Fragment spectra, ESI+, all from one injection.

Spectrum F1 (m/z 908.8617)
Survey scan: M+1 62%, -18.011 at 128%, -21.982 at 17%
strong (>30%): 71.086 [C5H11+] 88.112 95.085 [C7H11+] 102.128 621.579 [C40H77O4+]
medium (5-30%): 65.932 78.973 81.070 [C6H9+] 83.085 [C6H11+] 92.010 97.101 [C7H13+] 111.117 [C8H15+] 252.289 465.884 506.778 579.535 593.553 694.539 747.482 829.873
ID: Best ion formula, uncertain: C57H114NO6+. Likely class: Glycerolipids. It comes off at 1699 s. Energy setting: 30.

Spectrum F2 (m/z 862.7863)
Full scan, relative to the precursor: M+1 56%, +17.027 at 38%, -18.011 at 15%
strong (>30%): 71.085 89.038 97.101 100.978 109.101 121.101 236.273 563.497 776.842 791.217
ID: C54H104NO6+; most likely C54H100O6 as [M+NH4]+. No structure assigned. Some main peaks are unassigned, so the spectrum may be mixed. It comes off at 1700 s. Energy setting: 30.

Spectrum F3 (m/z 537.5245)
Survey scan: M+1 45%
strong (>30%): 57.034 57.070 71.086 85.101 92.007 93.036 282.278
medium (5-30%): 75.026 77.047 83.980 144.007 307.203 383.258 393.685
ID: Formula candidates: C35H69O3+ (39% of fragment height). If right, neutral C35H68O3, [M+H]+. Under C35H69O3+: main product ions: 85.101 C6H13+, 71.086 C5H11+, 57.070 C4H9+, 57.034 C3H5O+. It comes off at 1700 s. Energy setting: 30.

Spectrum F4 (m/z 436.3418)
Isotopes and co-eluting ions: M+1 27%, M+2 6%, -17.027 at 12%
strong (>30%): 149.023 [C8H5O3+]
medium (5-30%): 57.070 [C4H9+] 71.086 [C5H11+] 167.034 [C8H7O4+]
ID: C26H46NO4+; most likely C26H42O4 as [M+NH4]+. No structure assigned. Likely class: Benzene and substituted derivatives. It comes off at 1701 s. Energy setting: 30.
Possible structures for C26H42O4 [M+NH4]+ (probability): Dinonyl phthalate, CCCCCCCCCOC(=O)c1ccccc1C(=O)OCCCCCCCCC, p=0.11; Octyl decyl phthalate, CCCCCCCCCCOC(=O)c1ccccc1C(=O)OCCCCCCCC, p=0.05; 1-O-heptyl 2-O-undecyl benzene-1,2-dicarboxylate, CCCCCCCCCCCOC(=O)c1ccccc1C(=O)OCCCCCCC, p=0.04; bis(2-ethylheptyl) benzene-1,2-dicarboxylate, CCCCCC(CC)COC(=O)c1ccccc1C(=O)OCC(CC)CCCCC, p=0.03; something else, p=0.77

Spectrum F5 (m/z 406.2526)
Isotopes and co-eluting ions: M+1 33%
strong (>30%): 406.250 [C30H32N+ (precursor)]
weak (<5%): 91.055 [C7H7+] 92.010 119.085 [C9H11+] 196.112 [C14H14N+] 334.759 391.228 [C29H29N+•]
ID: [M+H]+ of C30H31N; best candidate, uncertain: diAMS, CC(C)(c1ccccc1)c1ccc(Nc2ccc(C(C)(C)c3ccccc3)cc2)cc1. Likely class: Benzene and substituted derivatives. It comes off at 1701 s. Energy setting: 30.
Possible structures for C30H31N [M+H]+ (probability): diAMS, CC(C)(c1ccccc1)c1ccc(Nc2ccc(C(C)(C)c3ccccc3)cc2)cc1, p=0.68; something else, p=0.32

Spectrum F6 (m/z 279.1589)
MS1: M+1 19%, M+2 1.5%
strong (>30%): 149.023 [C8H5O3+]
medium (5-30%): 71.085 [C5H11+]
weak (<5%): 57.070 [C4H9+] 167.033
ID: [M+H]+ of C16H22O4; best candidate, uncertain: MEHP, CCCCC(CC)COC(=O)c1ccccc1C(=O)O. Likely class: Benzene and substituted derivatives. It comes off at 1701 s. Energy setting: 30.
Possible structures for C16H22O4 [M+H]+ (probability): MEHP, CCCCC(CC)COC(=O)c1ccccc1C(=O)O, p=0.66; Octyl hydrogen phthalate, CCCCCCCCOC(=O)c1ccccc1C(=O)O, p=0.04; something else, p=0.30

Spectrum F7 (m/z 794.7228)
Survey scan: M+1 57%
strong (>30%): 57.070 [C4H9+] 71.086 [C5H11+] 81.070 [C6H9+] 83.085 [C6H11+] 92.007 95.085 [C7H11+] 97.101 [C7H13+] 186.906 265.720 495.939 549.485 [C35H65O4+]
ID: Best ion formula, uncertain: C49H96NO6+. Likely class: Glycerolipids. It comes off at 1703 s. Energy setting: 30.

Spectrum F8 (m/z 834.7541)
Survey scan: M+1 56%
strong (>30%): 69.070 [C5H9+] 71.085 [C5H11+] 81.070 [C6H9+] 92.010 95.085 [C7H11+] 97.101 [C7H13+] 547.469 [C35H63O4+] 561.490 563.498
ID: Composition C52H100NO6+; not identified further. Likely class: Glycerolipids. It comes off at 1703 s. Energy setting: 30.

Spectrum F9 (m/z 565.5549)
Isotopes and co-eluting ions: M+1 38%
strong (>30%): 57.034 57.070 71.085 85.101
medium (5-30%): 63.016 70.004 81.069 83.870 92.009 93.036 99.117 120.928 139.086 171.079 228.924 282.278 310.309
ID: Formula candidates: C37H73O3+ (52% of fragment height). If right, neutral C37H72O3, [M+H]+. Under C37H73O3+: peaks explained: 99.117 C7H15+, 85.101 C6H13+, 81.069 C6H9+, 71.085 C5H11+, 57.070 C4H9+, 57.034 C3H5O+. It comes off at 1703 s. Energy setting: 30.

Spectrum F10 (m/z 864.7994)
strong (>30%): 71.085 [C5H11+] 85.101 [C6H13+]
medium (5-30%): 69.070 [C5H9+] 81.002 81.070 [C6H9+] 83.085 [C6H11+] 95.085 [C7H11+] 97.101 [C7H13+] 99.116 [C7H15+] 109.101 [C8H13+] 111.117 [C8H15+] 563.535 565.561 577.517 [C37H69O4+] 591.570 [C39H75O3+] 605.550 [C39H73O4+]
weak (<5%): 61.021 185.104
ID: Best ion formula, uncertain: C54H106NO6+. The spectrum may be mixed. It comes off at 1703 s. Energy setting: 30.

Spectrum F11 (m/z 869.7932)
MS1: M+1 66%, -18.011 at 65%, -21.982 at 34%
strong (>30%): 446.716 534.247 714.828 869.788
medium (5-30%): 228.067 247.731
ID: Best ion formula, uncertain: C55H106NaO5+. This ion alone may not settle the call. Some main peaks are unassigned, so the spectrum may be mixed. It comes off at 1704 s. Energy setting: 30.

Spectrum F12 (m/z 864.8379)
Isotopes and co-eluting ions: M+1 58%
strong (>30%): 71.085 [C5H11+] 85.101 [C6H13+]
medium (5-30%): 67.054 [C5H7+] 69.070 [C5H9+] 81.070 [C6H9+] 83.086 [C6H11+] 88.112 92.007 92.012 95.085 [C7H11+] 97.101 [C7H13+] 99.116 [C7H15+] 109.101 [C8H13+] 233.191 239.920 255.189 563.534 565.546 577.511 591.563 605.539 627.680 [C45H87+]
ID: Best ion formula, uncertain: C55H110NO5+. It comes off at 1705 s. Energy setting: 30.

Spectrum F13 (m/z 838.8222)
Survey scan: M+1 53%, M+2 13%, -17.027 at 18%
strong (>30%): 71.085 [C5H11+] 85.101 [C6H13+] 92.008 95.085 [C7H11+] 551.499 565.531
medium (5-30%): 69.070 [C5H9+] 81.070 [C6H9+] 83.085 [C6H11+] 90.948 97.101 [C7H13+] 108.025 109.101 [C8H13+] 170.860 393.404 537.522 [C35H69O3+] 610.172
ID: Best ion formula, uncertain: C53H108NO5+. It comes off at 1705 s. Energy setting: 30.

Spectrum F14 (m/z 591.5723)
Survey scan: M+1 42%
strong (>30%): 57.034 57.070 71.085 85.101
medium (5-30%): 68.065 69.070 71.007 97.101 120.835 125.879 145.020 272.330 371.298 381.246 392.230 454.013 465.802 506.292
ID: By mass alone: 97.101 C7H13+, 85.101 C6H13+, 71.085 C5H11+, 69.070 C5H9+, 57.070 C4H9+, 57.034 C3H5O+. Formula candidates: C39H75O3+ (45% of fragment height). It comes off at 1706 s. Energy setting: 30.

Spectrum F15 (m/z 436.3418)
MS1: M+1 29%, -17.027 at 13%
strong (>30%): 149.023 [C8H5O3+]
medium (5-30%): 57.070 [C4H9+] 71.086 [C5H11+] 167.033 [C8H7O4+]
weak (<5%): 92.007
ID: C26H46NO4+; most likely C26H42O4 as [M+NH4]+. No structure assigned. It comes off at 1707 s. Energy setting: 30.
Possible structures for C26H42O4 [M+NH4]+ (probability): Dinonyl phthalate, CCCCCCCCCOC(=O)c1ccccc1C(=O)OCCCCCCCCC, p=0.11; Octyl decyl phthalate, CCCCCCCCCCOC(=O)c1ccccc1C(=O)OCCCCCCCC, p=0.05; 1-O-heptyl 2-O-undecyl benzene-1,2-dicarboxylate, CCCCCCCCCCCOC(=O)c1ccccc1C(=O)OCCCCCCC, p=0.04; bis(2-ethylheptyl) benzene-1,2-dicarboxylate, CCCCCC(CC)COC(=O)c1ccccc1C(=O)OCC(CC)CCCCC, p=0.03; something else, p=0.77

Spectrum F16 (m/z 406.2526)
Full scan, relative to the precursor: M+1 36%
strong (>30%): 406.250 [C30H32N+ (precursor)]
weak (<5%): 91.054 [C7H7+] 92.010 119.086 [C9H11+] 196.111 [C14H14N+] 391.225
ID: [M+H]+ of C30H31N; best candidate, uncertain: diAMS, CC(C)(c1ccccc1)c1ccc(Nc2ccc(C(C)(C)c3ccccc3)cc2)cc1. Likely class: Benzene and substituted derivatives. It comes off at 1707 s. Energy setting: 30.
Possible structures for C30H31N [M+H]+ (probability): diAMS, CC(C)(c1ccccc1)c1ccc(Nc2ccc(C(C)(C)c3ccccc3)cc2)cc1, p=0.68; something else, p=0.32

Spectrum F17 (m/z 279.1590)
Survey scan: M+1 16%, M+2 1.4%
strong (>30%): 149.023 [C8H5O3+]
medium (5-30%): 57.070 [C4H9+] 71.085 [C5H11+]
weak (<5%): 167.033
ID: [M+H]+ of C16H22O4; best candidate, uncertain: MEHP, CCCCC(CC)COC(=O)c1ccccc1C(=O)O. Likely class: Benzene and substituted derivatives. It comes off at 1708 s. Energy setting: 30.
Possible structures for C16H22O4 [M+H]+ (probability): MEHP, CCCCC(CC)COC(=O)c1ccccc1C(=O)O, p=0.66; Octyl hydrogen phthalate, CCCCCCCCOC(=O)c1ccccc1C(=O)O, p=0.04; something else, p=0.30

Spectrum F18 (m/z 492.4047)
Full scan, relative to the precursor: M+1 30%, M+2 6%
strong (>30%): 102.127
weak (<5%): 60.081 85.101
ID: Best ion formula, uncertain: C30H54NO4+. It comes off at 1708 s. Energy setting: 30.

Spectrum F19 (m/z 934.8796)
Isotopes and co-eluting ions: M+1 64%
strong (>30%): 71.086 [C5H11+] 81.070 [C6H9+] 83.085 [C6H11+] 85.101 [C6H13+] 88.112 95.085 [C7H11+] 109.101 [C8H13+] 551.502 [C35H67O4+] 661.609
medium (5-30%): 67.054 [C5H7+] 69.070 [C5H9+] 92.012 97.101 [C7H13+] 102.128 123.116 [C9H15+] 137.132 [C10H17+] 239.237 [C16H31O+] 297.872 577.516 [C37H69O4+] 589.567 635.595 [C41H79O4+] 647.595 [C42H79O4+]
ID: Composition C59H116NO6+; not identified further. Likely class: Glycerolipids. It comes off at 1709 s. Energy setting: 30.

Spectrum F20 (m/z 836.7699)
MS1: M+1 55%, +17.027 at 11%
strong (>30%): 67.054 [C5H7+] 69.070 [C5H9+] 71.086 [C5H11+] 81.070 [C6H9+] 83.085 [C6H11+] 85.101 [C6H13+] 92.010 95.085 [C7H11+] 97.101 [C7H13+] 109.101 [C8H13+] 123.116 [C9H15+] 549.485 [C35H65O4+] 563.498 565.517 [C36H69O4+] 577.517 [C37H69O4+]
medium (5-30%): 96.129 120.996 135.116 [C10H15+] 171.192 537.482 825.784
ID: Composition C52H102NO6+; not identified further. Likely class: Glycerolipids. It comes off at 1709 s. Energy setting: 30.

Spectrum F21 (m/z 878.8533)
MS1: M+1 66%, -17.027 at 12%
strong (>30%): 69.070 [C5H9+] 71.085 [C5H11+] 74.096 81.070 [C6H9+] 83.085 [C6H11+] 85.101 [C6H13+] 92.008 97.101 [C7H13+]
medium (5-30%): 68.063 69.023 79.921 81.114 92.986 202.227
ID: Best ion formula, uncertain: C56H112NO5+. It comes off at 1709 s. Energy setting: 30.

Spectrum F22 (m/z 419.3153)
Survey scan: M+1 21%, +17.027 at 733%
strong (>30%): 57.070 [C4H9+] 71.085 [C5H11+] 85.101 [C6H13+] 149.023 [C8H5O3+]
medium (5-30%): 92.007 92.013 143.881 215.039 249.972 259.939
ID: C26H43O4+; most likely C26H42O4 as [M+H]+. No structure assigned. Likely class: Benzene and substituted derivatives. It comes off at 1710 s. Energy setting: 30.
Possible structures for C26H42O4 [M+H]+ (probability): Diisononyl phthalate, CC(C)CCCCCCOC(=O)c1ccccc1C(=O)OCCCCCCC(C)C, p=0.30; Bis(3,5,5-trimethylhexyl) phthalate, CC(CCOC(=O)c1ccccc1C(=O)OCCC(C)CC(C)(C)C)CC(C)(C)C, p=0.05; bis(2,4-dimethylheptyl) benzene-1,2-dicarboxylate, CCCC(C)CC(C)COC(=O)c1ccccc1C(=O)OCC(C)CC(C)CCC, p=0.03; something else, p=0.62

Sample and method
Source: Mus musculus
MS platform: Thermo Q Exactive Orbitrap
Preparation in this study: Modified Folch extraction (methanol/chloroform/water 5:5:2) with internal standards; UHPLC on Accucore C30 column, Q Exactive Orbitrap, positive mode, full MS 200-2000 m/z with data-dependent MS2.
Sample: genotype: wild type; dose: 100 uM; time: 96 h; strain: 3T3-L1; material: differentiated adipocytes (cultured cells); treatment: branched-chain fatty acid mix (iso-FA 16:0, iso-FA 17:0, anteiso-FA 17:0)
Dataset: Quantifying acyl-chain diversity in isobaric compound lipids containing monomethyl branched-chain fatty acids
